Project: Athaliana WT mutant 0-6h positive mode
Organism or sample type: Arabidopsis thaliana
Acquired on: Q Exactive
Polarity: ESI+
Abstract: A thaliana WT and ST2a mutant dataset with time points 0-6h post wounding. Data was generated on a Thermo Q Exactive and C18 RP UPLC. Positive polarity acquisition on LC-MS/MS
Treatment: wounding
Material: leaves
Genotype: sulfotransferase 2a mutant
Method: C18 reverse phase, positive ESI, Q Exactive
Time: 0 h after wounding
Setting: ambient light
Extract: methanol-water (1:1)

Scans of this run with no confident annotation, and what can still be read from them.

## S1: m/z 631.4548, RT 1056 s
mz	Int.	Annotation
81.070	100.0	C6H9+
79.055	89.3	C6H7+
67.055	82.2	C5H7+
91.055	65.2	C7H7+
93.070	58.3	C7H9+
307.226	52.1	C19H31O3+
95.086	38.6	C7H11+
105.070	35.7	C8H9+
119.086	28.0	C9H11+
55.055	26.6	C4H7+
121.101	24.5	C9H13+
95.050	24.1	C6H7O+
107.086	22.9	C8H11+
275.200	19.2
109.065	18.4	C7H9O+
135.117	17.2	C10H15+
131.086	16.0	C10H11+
69.070	15.6	C5H9+
117.070	15.4	C9H9+
71.050	14.8	C4H7O+
159.117	14.1	C12H15+
109.101	13.9	C8H13+
Result: Tentative composition C38H63O7+. This ion alone may not settle the call.

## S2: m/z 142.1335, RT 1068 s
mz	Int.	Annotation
118.968	100.0
59.931	80.4
100.087	66.2	C4H10N3+ (loss of C3H6)
70.066	65.2	C4H8N+ (loss of C3H8N2)
100.051	61.9
84.081	53.9	C5H10N+ (loss of C2H6N2)
56.050	53.5	C3H6N+ (loss of C4H10N2)
112.087	48.8	C5H10N3+ (loss of C2H6)
142.134	48.2	C7H16N3+ precursor
59.061	46.7	C2H7N2+ (loss of C5H9N)
83.061	37.3	C4H7N2+ (loss of C3H9N)
125.107	34.5	C7H13N2+ (loss of NH3)
98.072	26.2	C4H8N3+ (loss of C3H8)
72.081	22.3	C4H10N+ (loss of C3H6N2)
111.092	22.1	C6H11N2+ (loss of CH5N)
58.066	19.5	C3H8N+ (loss of C4H8N2)
97.076	18.4	C5H9N2+ (loss of C2H7N)
71.061	16.4	C3H7N2+ (loss of C4H9N)
124.087	16.1
57.045	14.2	C2H5N2+ (loss of C5H11N)
85.077	13.8	C4H9N2+ (loss of C3H7N)
99.056	13.3
Result: Composition C7H16N3+; not identified further.

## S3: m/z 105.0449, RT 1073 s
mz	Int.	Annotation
64.019	100.0	C4H2N+ (loss of C2H3N)
105.045	39.9	C6H5N2+ precursor
55.019	10.4
54.034	4.8
78.034	3.4
Result: Tentative composition C6H5N2+. May be an in-source fragment.

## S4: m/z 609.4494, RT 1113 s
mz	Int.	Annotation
91.055	100.0	C7H7+
79.055	94.8	C6H7+
67.055	89.5	C5H7+
81.070	89.2	C6H9+
105.070	80.4	C8H9+
93.070	62.7	C7H9+
95.086	42.8	C7H11+
133.101	41.0	C10H13+
69.070	39.1	C5H9+
275.200	38.1	C18H27O2+
119.086	37.9	C9H11+
95.050	34.1	C6H7O+
55.055	29.1	C4H7+
107.086	26.7	C8H11+
107.049	24.6	C7H7O+
131.086	22.0	C10H11+
179.143	20.2	C12H19O+
117.070	19.8	C9H9+
147.117	19.1	C11H15+
145.101	17.8	C11H13+
97.065	17.1	C6H9O+
121.101	16.2	C9H13+
Result: Tentative composition C39H61O5+.

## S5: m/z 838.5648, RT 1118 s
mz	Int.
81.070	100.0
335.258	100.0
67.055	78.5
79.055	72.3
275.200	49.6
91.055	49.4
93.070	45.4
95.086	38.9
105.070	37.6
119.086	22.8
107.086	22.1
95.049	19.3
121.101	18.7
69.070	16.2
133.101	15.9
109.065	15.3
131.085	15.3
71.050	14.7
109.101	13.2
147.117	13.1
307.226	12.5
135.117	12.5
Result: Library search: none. No confident formula. Fragments with one fitting formula: 147.117 C11H15+, 135.117 C10H15+, 133.101 C10H13+, 131.085 C10H11+, 121.101 C9H13+, 119.086 C9H11+, 109.101 C8H13+, 109.065 C7H9O+, 107.086 C8H11+, 105.070 C8H9+, 95.086 C7H11+, 95.049 C6H7O+, 93.070 C7H9+, 91.055 C7H7+, 81.070 C6H9+, 79.055 C6H7+, 71.050 C4H7O+, 69.070 C5H9+, 67.055 C5H7+. Possible markers: 91.055 (benzyl or tropylium).

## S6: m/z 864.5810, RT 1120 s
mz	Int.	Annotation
335.258	100.0	C21H35O3+
81.070	84.7	C6H9+
275.200	65.4	C18H27O2+
67.055	64.6	C5H7+
79.055	51.1	C6H7+
91.055	42.6	C7H7+
95.086	34.6	C7H11+
93.070	33.4	C7H9+
105.070	27.4	C8H9+
119.086	21.5	C9H11+
147.117	20.1	C11H15+
109.065	19.9	C7H9O+
107.086	19.5	C8H11+
133.101	17.3	C10H13+
121.101	16.9	C9H13+
349.237	15.0	C21H33O4+
71.050	14.5	C4H7O+
131.086	14.4	C10H11+
307.226	14.2	C19H31O3+
149.132	14.2	C11H17+
69.071	13.4	C5H9+
95.050	12.6	C6H7O+
Result: C48H82NO12+; most likely C48H78O12 as [M+NH4]+. No structure assigned.

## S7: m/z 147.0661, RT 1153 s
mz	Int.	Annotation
147.066	100.0	C7H7N4+ precursor
123.964	71.3
120.056	57.2	C6H6N3+ (loss of HCN)
64.928	50.2
106.040	27.0	C5H4N3+ (loss of C2H3N)
79.030	23.1	C4H3N2+ (loss of C3H4N2)
107.048	21.7	C5H5N3+•
105.045	15.0	C6H5N2+ (loss of CH2N2)
93.045	13.4	C5H5N2+ (loss of C2H2N2)
138.066	8.6
65.027	7.7	C4H3N+•
106.053	7.5	C6H6N2+•
105.954	5.8
54.034	5.1	C3H4N+ (loss of C4H3N3)
66.034	4.7	C4H4N+ (loss of C3H3N3)
119.060	4.3
124.051	4.2
68.050	4.1
67.030	3.7	C3H3N2+ (loss of C4H4N2)
95.061	3.6
82.053	3.6
107.061	3.5	C6H7N2+ (loss of CN2)
Result: Composition C7H7N4+; not identified further.

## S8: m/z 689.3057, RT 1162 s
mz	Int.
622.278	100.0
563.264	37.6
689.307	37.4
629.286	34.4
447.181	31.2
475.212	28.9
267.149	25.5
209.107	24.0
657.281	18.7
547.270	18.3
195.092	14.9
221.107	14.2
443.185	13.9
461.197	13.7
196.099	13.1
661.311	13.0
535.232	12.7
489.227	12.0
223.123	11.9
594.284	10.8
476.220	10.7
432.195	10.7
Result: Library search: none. Candidate ion formulas, none certain: C38H45N2O10+ (score 0.14, explains 100%). Neutral losses: CH4O to 657.281, C2H4O2 to 629.286.

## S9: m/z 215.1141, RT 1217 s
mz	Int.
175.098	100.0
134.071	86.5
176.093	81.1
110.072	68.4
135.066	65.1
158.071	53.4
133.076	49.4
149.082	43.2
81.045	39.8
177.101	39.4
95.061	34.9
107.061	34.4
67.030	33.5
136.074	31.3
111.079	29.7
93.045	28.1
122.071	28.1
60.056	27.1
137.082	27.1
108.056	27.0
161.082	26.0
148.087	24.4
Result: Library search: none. No confident formula. Fragments with one fitting formula: 148.087 C8H10N3+, 133.076 C8H9N2+, 122.071 C6H8N3+, 110.072 C5H8N3+, 108.056 C5H6N3+, 107.061 C6H7N2+, 95.061 C5H7N2+, 93.045 C5H5N2+, 81.045 C4H5N2+, 67.030 C3H3N2+. Possible markers: 110.072 (histidine immonium).

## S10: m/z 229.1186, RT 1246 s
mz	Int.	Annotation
106.040	100.0	C5H4N3+
147.066	76.3	C7H7N4+ (loss of C4H6N2)
188.093	36.1	C9H10N5+ (loss of C2H3N)
229.120	33.3	C11H13N6+ precursor
54.035	13.4	C3H4N+
187.098	11.6	C10H11N4+ (loss of CH2N2)
120.056	11.3	C6H6N3+
122.071	11.0	C6H8N3+
161.082	10.9	C8H9N4+ (loss of C3H4N2)
188.106	9.5
67.030	8.3	C3H3N2+
81.045	7.2	C4H5N2+
146.071	6.5	C8H8N3+ (loss of C3H5N3)
202.109	6.5	C10H12N5+ (loss of HCN)
134.071	6.2	C7H8N3+ (loss of C4H5N3)
110.072	6.2	C5H8N3+
93.045	6.1	C5H5N2+
149.082	5.9	C7H9N4+ (loss of C4H4N2)
206.104	5.4
189.101	5.1
95.061	4.8	C5H7N2+
148.074	4.4
Result: Tentative composition C11H13N6+. This ion alone may not settle the call.

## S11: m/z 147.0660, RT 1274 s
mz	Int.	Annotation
147.066	100.0	C7H7N4+ precursor
64.928	59.0
120.056	55.9	C6H6N3+ (loss of HCN)
123.964	46.5
106.040	29.2	C5H4N3+ (loss of C2H3N)
79.030	25.2	C4H3N2+ (loss of C3H4N2)
105.045	24.2	C6H5N2+ (loss of CH2N2)
107.048	17.0	C5H5N3+•
93.045	14.8	C5H5N2+ (loss of C2H2N2)
65.027	11.0	C4H3N+•
106.053	7.9	C6H6N2+•
138.066	7.1
54.034	6.4	C3H4N+ (loss of C4H3N3)
66.034	5.7	C4H4N+ (loss of C3H3N3)
68.050	4.2
119.061	4.1
124.051	3.9
105.954	3.8
79.042	3.6
67.030	3.3
82.053	3.3
95.061	3.3
Result: Composition C7H7N4+; not identified further.

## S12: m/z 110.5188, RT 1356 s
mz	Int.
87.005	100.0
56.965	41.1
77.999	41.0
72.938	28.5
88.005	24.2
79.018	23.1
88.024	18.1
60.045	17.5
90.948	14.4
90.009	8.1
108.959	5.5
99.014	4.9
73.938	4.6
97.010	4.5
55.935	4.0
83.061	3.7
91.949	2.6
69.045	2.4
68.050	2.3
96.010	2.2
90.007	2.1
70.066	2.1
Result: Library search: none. No confident formula.

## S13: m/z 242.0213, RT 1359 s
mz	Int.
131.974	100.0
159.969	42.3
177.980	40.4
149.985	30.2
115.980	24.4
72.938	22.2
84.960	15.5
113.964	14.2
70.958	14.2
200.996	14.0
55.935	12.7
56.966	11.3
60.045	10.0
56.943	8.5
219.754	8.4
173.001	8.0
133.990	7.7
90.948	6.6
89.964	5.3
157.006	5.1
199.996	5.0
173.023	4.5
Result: Reads as inorganic or metal-containing ion.
